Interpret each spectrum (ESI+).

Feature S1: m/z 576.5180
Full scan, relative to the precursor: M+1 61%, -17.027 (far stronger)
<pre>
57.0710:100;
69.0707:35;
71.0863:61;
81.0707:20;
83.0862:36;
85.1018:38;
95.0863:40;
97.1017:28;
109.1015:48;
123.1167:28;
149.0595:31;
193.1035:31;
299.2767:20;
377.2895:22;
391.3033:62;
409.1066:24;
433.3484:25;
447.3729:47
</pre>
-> Small ions: 123.1167 C9H15+, 109.1015 C8H13+, 97.1017 C7H13+, 95.0863 C7H11+, 85.1018 C6H13+, 83.0862 C6H11+, 81.0707 C6H9+, 71.0863 C5H11+, 69.0707 C5H9+. Retention time: 18.0 min. Energy setting: 30.

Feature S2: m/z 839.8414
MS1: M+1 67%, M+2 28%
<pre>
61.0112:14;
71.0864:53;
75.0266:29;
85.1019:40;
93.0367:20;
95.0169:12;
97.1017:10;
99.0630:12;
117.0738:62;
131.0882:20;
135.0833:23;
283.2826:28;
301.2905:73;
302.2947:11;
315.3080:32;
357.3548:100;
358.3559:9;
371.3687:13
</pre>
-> Small ions: 97.1017 C7H13+, 85.1019 C6H13+. Retention time: 18.0 min. Energy setting: 30.

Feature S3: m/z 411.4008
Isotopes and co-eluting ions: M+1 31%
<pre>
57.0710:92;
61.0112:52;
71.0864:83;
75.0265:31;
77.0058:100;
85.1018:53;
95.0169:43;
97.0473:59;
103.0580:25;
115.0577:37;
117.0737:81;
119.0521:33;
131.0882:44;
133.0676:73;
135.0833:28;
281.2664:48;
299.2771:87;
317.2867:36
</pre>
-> Small ions: 85.1018 C6H13+, 71.0864 C5H11+. Retention time: 18.0 min. Energy setting: 30.

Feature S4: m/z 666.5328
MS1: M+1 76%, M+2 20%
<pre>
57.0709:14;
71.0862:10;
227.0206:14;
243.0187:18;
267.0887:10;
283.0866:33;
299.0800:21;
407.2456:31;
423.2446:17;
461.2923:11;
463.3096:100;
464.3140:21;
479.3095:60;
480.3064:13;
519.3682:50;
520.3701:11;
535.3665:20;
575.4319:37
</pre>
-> Small ions: 71.0862 C5H11+. Retention time: 17.9 min. Energy setting: 30.

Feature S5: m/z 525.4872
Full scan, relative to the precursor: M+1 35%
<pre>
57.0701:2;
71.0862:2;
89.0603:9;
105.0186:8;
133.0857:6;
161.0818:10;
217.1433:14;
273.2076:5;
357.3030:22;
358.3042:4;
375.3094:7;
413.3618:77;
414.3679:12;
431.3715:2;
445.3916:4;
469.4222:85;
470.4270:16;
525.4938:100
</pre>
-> Small ions: 161.0818 C7H13O4+, 105.0186 C3H5O4+, 89.0603 C4H9O2+. Retention time: 17.9 min. Energy setting: 30.

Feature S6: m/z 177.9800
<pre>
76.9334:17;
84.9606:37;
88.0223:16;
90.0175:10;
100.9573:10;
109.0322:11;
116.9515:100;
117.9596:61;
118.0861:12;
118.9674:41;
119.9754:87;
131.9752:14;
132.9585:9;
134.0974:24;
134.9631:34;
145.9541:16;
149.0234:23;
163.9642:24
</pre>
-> Reads as inorganic or metal-containing ion. Retention time: 17.9 min. Energy setting: 30.

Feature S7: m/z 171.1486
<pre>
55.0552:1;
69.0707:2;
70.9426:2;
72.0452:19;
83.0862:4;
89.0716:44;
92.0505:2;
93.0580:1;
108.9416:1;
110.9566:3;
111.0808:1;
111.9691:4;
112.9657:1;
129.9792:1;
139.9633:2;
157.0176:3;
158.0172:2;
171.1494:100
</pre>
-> Tentatively 3-Cyclohexyl-1,1-dimethylurea, CN(C)C(=O)NC1CCCCC1 (C9H18N2O, [M+H]+). Retention time: 17.9 min. Energy setting: 30.
Peaks:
  171.1494: C9H19N2O+ precursor
  92.0505: C6H6N+ (loss of C3H13NO)
  89.0716: C3H9N2O+ (loss of C6H10)
  83.0862: C6H11+ (loss of C3H8N2O)
  72.0452: C3H6NO+ (loss of C6H13N)
Possible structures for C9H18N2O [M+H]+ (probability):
  3-Cyclohexyl-1,1-dimethylurea, CN(C)C(=O)NC1CCCCC1 (0.64)
  not listed (0.36)

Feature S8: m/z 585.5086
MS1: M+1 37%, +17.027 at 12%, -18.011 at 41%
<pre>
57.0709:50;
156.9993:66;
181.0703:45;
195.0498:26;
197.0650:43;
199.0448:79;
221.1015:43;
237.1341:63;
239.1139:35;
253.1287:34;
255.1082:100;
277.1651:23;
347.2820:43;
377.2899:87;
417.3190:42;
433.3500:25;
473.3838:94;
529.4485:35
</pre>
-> Neutral losses: C4H8 to 529.4485. Retention time: 17.9 min. Energy setting: 30.

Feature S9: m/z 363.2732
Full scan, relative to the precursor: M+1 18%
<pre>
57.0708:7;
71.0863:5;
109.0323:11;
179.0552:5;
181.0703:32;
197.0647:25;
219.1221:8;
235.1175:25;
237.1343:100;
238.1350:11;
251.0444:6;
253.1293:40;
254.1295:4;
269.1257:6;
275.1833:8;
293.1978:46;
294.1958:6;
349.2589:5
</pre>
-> Tentative composition C18H36N4NaO2+. This ion alone may not settle the call. Retention time: 17.9 min. Energy setting: 30.

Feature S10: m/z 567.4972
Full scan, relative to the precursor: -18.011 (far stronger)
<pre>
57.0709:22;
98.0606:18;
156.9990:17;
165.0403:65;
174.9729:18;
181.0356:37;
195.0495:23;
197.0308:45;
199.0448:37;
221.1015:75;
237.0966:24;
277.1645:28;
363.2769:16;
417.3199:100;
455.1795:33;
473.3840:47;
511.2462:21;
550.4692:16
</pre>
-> Small ions: 98.0606 C5H8NO+. Retention time: 17.9 min. Energy setting: 30.

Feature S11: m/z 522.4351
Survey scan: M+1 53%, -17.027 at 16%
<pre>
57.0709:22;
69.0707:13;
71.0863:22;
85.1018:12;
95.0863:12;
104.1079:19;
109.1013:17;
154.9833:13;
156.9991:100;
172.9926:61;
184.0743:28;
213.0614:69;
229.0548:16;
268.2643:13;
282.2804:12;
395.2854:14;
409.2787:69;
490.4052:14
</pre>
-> Tentative composition C28H60NO7+. This ion alone may not settle the call. Retention time: 17.9 min. Energy setting: 30.

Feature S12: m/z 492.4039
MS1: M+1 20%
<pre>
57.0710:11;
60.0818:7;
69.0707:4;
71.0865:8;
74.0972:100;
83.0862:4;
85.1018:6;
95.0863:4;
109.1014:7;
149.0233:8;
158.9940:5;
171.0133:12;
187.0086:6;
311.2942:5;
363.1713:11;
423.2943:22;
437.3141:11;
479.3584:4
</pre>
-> Tentative composition C30H54NO4+. Retention time: 17.9 min. Energy setting: 30.
Peaks:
  149.0233: C8H5O3+
  109.1014: C8H13+
  95.0863: C7H11+
  85.1018: C6H13+
  83.0862: C6H11+
  71.0865: C5H11+
  69.0707: C5H9+
  57.0710: C4H9+

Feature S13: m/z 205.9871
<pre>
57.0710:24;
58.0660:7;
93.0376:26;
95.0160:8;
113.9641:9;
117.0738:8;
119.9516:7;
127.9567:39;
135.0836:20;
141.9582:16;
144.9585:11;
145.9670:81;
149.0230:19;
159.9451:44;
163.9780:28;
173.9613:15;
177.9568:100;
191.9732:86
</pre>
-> Reads as inorganic or metal-containing ion. Retention time: 17.9 min. Energy setting: 30.

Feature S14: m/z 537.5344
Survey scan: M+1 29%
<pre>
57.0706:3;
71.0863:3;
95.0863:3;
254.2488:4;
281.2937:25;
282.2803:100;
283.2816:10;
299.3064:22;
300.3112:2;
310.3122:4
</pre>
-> [M+H]+ of C34H68N2O2; probably N-[2-(hexadecanoylamino)ethyl]hexadecanamide, CCCCCCCCCCCCCCCC(=O)NCCNC(=O)CCCCCCCCCCCCCCC or a near isomer. Likely class: Fatty Acyls. Retention time: 17.9 min. Energy setting: 30.
Peaks:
  310.3122: C20H40NO+
  299.3064: C18H39N2O+
  282.2803: C18H36NO+
  254.2488: C16H32NO+
Possible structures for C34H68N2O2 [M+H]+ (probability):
  N-[2-(hexadecanoylamino)ethyl]hexadecanamide, CCCCCCCCCCCCCCCC(=O)NCCNC(=O)CCCCCCCCCCCCCCC (0.71)
  2-hexyl-N-[2-(2-hexyldecanoylamino)ethyl]decanamide, CCCCCCCCC(CCCCCC)C(=O)NCCNC(=O)C(CCCCCC)CCCCCCCC (0.04)
  not listed (0.25)

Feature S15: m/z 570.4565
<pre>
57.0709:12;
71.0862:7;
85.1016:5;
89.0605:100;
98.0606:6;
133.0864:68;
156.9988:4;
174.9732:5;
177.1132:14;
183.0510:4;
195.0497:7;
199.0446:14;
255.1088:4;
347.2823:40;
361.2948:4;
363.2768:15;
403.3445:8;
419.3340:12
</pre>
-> Tentative composition C29H64NO9+. Retention time: 17.9 min. Energy setting: 30.
Peaks:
  255.1088: C9H19O8+
  199.0446: C5H11O8+
  195.0497: C6H11O7+
  183.0510: C5H11O7+
  177.1132: C8H17O4+
  133.0864: C6H13O3+
  89.0605: C4H9O2+
  85.1016: C6H13+
  71.0862: C5H11+
  57.0709: C4H9+
Possible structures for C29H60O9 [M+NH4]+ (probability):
  CCCCCCCCCCCCCOCCOCCOCCOCCOCCOCCOCCOCCO (0.20)
  not listed (0.80)

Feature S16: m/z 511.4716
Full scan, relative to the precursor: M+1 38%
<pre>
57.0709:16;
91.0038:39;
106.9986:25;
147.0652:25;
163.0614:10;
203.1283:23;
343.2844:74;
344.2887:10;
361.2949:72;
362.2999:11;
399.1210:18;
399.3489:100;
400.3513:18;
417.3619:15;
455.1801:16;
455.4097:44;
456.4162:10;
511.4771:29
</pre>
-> Unassigned. Retention time: 17.9 min. Energy setting: 30.

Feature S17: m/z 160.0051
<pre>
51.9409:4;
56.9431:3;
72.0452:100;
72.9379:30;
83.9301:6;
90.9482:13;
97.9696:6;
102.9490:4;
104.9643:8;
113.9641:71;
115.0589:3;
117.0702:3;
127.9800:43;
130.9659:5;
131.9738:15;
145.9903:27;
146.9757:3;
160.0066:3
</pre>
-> Reads as inorganic or metal-containing ion. Retention time: 17.9 min. Energy setting: 30.

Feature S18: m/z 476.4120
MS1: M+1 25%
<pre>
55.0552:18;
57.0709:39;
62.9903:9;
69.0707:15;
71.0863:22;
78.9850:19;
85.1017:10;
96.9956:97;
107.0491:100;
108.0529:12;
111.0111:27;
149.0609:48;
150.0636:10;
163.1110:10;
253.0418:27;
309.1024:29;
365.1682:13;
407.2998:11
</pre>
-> Small ions: 107.0491 C7H7O+, 85.1017 C6H13+, 71.0863 C5H11+, 69.0707 C5H9+. Retention time: 17.9 min. Energy setting: 30.

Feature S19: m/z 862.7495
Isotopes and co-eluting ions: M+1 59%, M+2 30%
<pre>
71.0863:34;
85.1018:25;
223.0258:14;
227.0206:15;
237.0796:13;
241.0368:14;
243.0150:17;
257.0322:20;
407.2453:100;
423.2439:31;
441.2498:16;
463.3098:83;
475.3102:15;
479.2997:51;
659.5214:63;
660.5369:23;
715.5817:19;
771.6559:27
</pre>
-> Small ions: 85.1018 C6H13+, 71.0863 C5H11+. Retention time: 17.9 min. Energy setting: 30.

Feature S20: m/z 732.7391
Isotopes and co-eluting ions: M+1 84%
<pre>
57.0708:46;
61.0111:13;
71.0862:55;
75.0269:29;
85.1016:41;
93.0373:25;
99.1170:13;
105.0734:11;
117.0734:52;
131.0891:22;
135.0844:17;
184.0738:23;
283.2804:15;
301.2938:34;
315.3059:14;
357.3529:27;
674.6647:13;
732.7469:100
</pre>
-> Small ions: 99.1170 C7H15+, 85.1016 C6H13+, 71.0862 C5H11+. Retention time: 17.9 min. Energy setting: 30.

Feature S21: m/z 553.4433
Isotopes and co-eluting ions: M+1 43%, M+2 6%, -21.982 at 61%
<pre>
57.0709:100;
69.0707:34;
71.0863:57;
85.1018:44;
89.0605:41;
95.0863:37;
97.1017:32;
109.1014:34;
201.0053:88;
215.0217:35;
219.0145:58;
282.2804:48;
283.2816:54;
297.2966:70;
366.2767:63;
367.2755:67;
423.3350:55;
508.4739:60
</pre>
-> Small ions: 109.1014 C8H13+, 97.1017 C7H13+, 95.0863 C7H11+, 89.0605 C4H9O2+, 85.1018 C6H13+, 71.0863 C5H11+, 69.0707 C5H9+. Often a marker: 89.0605 (polyethylene glycol unit); isomers are possible. Retention time: 17.9 min. Energy setting: 30.

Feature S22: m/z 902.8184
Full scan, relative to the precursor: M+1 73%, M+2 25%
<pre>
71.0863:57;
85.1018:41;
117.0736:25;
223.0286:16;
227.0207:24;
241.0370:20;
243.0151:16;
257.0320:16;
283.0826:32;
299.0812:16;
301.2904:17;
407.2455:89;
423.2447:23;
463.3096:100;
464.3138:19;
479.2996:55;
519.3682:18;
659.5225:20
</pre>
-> Small ions: 85.1018 C6H13+, 71.0863 C5H11+. Retention time: 18.0 min. Energy setting: 30.

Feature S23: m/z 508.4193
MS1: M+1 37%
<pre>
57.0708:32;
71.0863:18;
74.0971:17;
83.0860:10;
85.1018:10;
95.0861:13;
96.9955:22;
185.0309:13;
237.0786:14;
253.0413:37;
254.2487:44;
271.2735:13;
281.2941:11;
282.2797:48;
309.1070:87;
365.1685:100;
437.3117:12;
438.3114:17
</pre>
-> Tentative composition C27H58NO7+. This ion alone may not settle the call. Much of the strong signal is not assigned to this ion. Retention time: 17.9 min. Energy setting: 30.

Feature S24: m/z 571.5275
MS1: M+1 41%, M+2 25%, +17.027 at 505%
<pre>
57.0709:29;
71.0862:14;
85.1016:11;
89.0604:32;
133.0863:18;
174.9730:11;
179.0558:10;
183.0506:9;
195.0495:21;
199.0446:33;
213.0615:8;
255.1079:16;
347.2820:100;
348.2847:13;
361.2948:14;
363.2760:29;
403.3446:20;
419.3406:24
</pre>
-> Small ions: 133.0863 C6H13O3+, 89.0604 C4H9O2+, 85.1016 C6H13+, 71.0862 C5H11+. Often a marker: 133.0863 (polyethylene glycol unit), 89.0604 (polyethylene glycol unit); isomers are possible. Retention time: 17.9 min. Energy setting: 30.

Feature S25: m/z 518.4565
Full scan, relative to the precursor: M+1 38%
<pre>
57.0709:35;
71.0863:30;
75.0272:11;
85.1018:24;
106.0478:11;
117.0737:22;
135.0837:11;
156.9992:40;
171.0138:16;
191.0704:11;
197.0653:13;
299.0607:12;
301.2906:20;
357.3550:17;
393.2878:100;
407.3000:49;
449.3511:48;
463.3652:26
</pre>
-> Small ions: 85.1018 C6H13+, 71.0863 C5H11+. Retention time: 17.9 min. Energy setting: 30.

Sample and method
Source: Homo sapiens
Acquired on: Agilent 6545 QTOF
Preparation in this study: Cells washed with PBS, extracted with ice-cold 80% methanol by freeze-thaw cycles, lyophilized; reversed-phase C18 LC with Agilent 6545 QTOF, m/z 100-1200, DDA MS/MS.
Sample metadata: material: breast cancer cells; genotype: KDM2B knockdown (shKDM2B); extract: 80% methanol; strain: MDA-MB-231; chromatography: Reversed phase; Agilent InfityLab Poroshell 120 SB-C18 (100 x 2.1mm, 2.7um)
Study: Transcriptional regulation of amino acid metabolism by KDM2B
